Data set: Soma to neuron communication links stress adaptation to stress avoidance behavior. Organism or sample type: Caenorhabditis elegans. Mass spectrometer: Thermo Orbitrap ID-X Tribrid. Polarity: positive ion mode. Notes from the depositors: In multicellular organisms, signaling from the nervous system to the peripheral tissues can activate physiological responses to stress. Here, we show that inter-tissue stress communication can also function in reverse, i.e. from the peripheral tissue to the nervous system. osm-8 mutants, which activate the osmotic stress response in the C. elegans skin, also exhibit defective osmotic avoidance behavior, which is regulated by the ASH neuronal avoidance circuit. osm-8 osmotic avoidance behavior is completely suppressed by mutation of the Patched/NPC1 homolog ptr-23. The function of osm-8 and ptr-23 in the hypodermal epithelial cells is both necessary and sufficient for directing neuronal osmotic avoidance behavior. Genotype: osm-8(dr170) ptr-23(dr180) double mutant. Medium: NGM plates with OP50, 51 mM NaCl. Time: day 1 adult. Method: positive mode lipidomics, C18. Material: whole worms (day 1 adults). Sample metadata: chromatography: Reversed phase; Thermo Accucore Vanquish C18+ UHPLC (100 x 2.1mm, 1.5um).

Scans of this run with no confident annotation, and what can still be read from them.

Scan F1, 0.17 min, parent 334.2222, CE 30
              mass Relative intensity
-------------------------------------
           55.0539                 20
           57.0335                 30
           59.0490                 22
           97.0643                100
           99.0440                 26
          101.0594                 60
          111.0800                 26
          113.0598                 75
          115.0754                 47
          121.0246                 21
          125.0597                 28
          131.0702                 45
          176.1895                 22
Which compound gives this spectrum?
Likely formula C16H28O6 ([M+NH4]+, ion C16H32NO6+). The spectrum may be mixed.
Fragment ions: 55.0539 = C4H7+ | 57.0335 = C3H5O+ | 59.0490 = C3H7O+ | 97.0643 = C6H9O+ | 99.0440 = C5H7O2+ | 101.0594 = C5H9O2+ | 111.0800 = C7H11O+ | 113.0598 = C6H9O2+ | 115.0754 = C6H11O2+ | 125.0597 = C7H9O2+ | 131.0702 = C6H11O3+

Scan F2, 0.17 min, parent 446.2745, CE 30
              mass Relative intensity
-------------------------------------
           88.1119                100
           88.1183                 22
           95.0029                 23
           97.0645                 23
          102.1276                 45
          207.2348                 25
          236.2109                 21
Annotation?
Tentative composition C22H40NO8+. A better scan would help confirm this. The spectrum may be mixed.
Fragment ions: 97.0645 = C6H9O+

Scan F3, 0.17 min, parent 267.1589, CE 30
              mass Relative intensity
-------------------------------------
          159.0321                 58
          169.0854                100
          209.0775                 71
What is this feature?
Tentative composition C15H23O4+. The spectrum may be mixed.

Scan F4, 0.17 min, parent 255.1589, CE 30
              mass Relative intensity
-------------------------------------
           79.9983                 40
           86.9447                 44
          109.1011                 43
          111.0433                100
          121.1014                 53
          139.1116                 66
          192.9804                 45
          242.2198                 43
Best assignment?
Tentative composition C14H23O4+. The spectrum may be mixed.
Structure candidates for C14H22O4 [M+H]+, most likely first: 3,10-dioxabicyclo[10.4.0]hexadecane-4,9-dione, O=C1CCCCC(=O)OCC2CCCCC2CO1: 11% | COC(=O)CC1(C)OCC2(CC=C(C)CC2)CO1: 4% | not listed: 85%
Fragment ions: 109.1011 = C8H13+ | 111.0433 = C6H7O2+ | 121.1014 = C9H13+ | 139.1116 = C9H15O+

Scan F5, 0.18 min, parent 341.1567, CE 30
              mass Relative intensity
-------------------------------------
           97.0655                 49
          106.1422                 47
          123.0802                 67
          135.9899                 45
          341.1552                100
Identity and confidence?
Likely formula C15H26O7 ([M+Na]+, ion C15H26NaO7+). A better scan would help confirm this. The spectrum may be mixed.
Fragment ions: 97.0655 = C6H9O+ | 123.0802 = C8H11O+ | 341.1552 = C15H26NaO7+ precursor

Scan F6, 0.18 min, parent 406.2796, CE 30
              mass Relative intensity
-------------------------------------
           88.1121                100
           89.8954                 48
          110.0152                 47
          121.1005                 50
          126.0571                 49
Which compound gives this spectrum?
Tentative composition C20H40NO7+. A better scan would help confirm this. The spectrum may be mixed.
Fragment ions: 88.1121 = C5H14N+ | 121.1005 = C9H13+

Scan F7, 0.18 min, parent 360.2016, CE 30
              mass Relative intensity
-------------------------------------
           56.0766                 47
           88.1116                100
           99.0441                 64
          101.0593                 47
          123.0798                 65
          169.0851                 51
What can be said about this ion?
Tentative composition C17H30NO7+. The spectrum may be mixed.
Fragment ions: 88.1116 = C5H14N+ | 99.0441 = C5H7O2+ | 101.0593 = C5H9O2+ | 123.0798 = C8H11O+ | 169.0851 = C9H13O3+

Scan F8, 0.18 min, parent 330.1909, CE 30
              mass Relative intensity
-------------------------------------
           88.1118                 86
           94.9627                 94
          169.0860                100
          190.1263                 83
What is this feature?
Tentative composition C16H28NO6+. The spectrum may be mixed.
Fragment ions: 88.1118 = C5H14N+ | 169.0860 = C9H13O3+

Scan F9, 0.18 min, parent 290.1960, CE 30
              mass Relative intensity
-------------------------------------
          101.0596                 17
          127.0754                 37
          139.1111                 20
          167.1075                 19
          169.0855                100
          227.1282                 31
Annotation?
Tentative composition C14H28NO5+. Some main peaks are unassigned, so the spectrum may be mixed. The spectrum may be mixed.

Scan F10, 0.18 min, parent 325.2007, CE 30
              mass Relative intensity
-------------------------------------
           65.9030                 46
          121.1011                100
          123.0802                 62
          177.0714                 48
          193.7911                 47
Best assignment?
Ion formula C18H29O5+; adduct and structure open. A better scan would help confirm this. The spectrum may be mixed.
Fragment ions: 121.1011 = C9H13+ | 123.0802 = C8H11O+

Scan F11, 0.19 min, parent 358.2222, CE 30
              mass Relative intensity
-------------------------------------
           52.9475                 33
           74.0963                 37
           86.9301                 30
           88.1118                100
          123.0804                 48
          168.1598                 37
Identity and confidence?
Tentative composition C18H32NO6+. A better scan would help confirm this. The spectrum may be mixed.
Fragment ions: 74.0963 = C4H12N+ | 88.1118 = C5H14N+ | 123.0804 = C8H11O+

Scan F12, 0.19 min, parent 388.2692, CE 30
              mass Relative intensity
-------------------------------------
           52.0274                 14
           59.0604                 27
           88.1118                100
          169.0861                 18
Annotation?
Tentative composition C20H38NO6+. A better scan would help confirm this. The spectrum may be mixed.
Fragment ions: 88.1118 = C5H14N+ | 169.0861 = C9H13O3+

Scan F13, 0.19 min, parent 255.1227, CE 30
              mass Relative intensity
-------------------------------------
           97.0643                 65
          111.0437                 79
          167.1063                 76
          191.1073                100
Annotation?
Likely formula C13H18O5 ([M+H]+, ion C13H19O5+). The spectrum may be mixed.
Structure candidates for C13H18O5 [M+H]+, most likely first: CC(=O)C(CC(=O)O)C1=C(O)CC(C)(C)CC1=O: 34% | not listed: 66%
Fragment ions: 97.0643 = C6H9O+ | 111.0437 = C6H7O2+ | 167.1063 = C10H15O2+ (loss of C3H4O3) | 191.1073 = C12H15O2+ (loss of CH2O2 + H2O)

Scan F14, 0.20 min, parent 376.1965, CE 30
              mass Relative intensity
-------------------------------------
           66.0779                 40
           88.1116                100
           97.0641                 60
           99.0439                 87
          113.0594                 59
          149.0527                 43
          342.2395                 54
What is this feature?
Tentative composition C17H30NO8+. The spectrum may be mixed.
Fragment ions: 88.1116 = C5H14N+ | 97.0641 = C6H9O+ | 99.0439 = C5H7O2+ | 113.0594 = C6H9O2+

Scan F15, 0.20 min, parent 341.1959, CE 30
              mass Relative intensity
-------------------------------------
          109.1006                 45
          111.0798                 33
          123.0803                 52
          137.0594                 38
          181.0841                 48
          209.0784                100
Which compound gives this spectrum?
Tentative composition C18H29O6+. A better scan would help confirm this. The spectrum may be mixed.
Fragment ions: 109.1006 = C8H13+ | 111.0798 = C7H11O+ | 123.0803 = C8H11O+ | 137.0594 = C8H9O2+
